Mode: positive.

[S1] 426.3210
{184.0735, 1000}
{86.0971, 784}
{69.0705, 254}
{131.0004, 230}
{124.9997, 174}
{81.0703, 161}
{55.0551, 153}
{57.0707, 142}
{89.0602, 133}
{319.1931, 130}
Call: Fragments with one fitting formula: 89.0602 C4H9O2+, 86.0971 C5H12N+, 81.0703 C6H9+, 69.0705 C5H9+, 57.0707 C4H9+, 55.0551 C4H7+. It comes off at 460 s.

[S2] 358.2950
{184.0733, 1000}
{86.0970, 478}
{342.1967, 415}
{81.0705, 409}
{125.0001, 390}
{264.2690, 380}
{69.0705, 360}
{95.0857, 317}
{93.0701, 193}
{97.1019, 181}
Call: Fragments with one fitting formula: 97.1019 C7H13+, 95.0857 C7H11+, 93.0701 C7H9+, 86.0970 C5H12N+, 81.0705 C6H9+, 69.0705 C5H9+. It comes off at 460 s.

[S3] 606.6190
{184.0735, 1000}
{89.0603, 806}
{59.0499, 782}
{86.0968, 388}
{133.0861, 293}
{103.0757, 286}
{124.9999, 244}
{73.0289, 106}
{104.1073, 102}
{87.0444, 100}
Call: Fragments with one fitting formula: 104.1073 C5H14NO+, 89.0603 C4H9O2+, 87.0444 C4H7O2+, 86.0968 C5H12N+, 73.0289 C3H5O2+, 59.0499 C3H7O+. Often a marker: 89.0603 (polyethylene glycol unit); isomers are possible. It comes off at 460 s.

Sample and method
Species: Papio
Acquired on: Q Exactive
Preparation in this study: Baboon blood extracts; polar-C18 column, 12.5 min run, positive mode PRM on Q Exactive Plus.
Material: blood
Method: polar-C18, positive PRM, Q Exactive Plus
Title: Massive UTEP BB Pos PRM 04192019
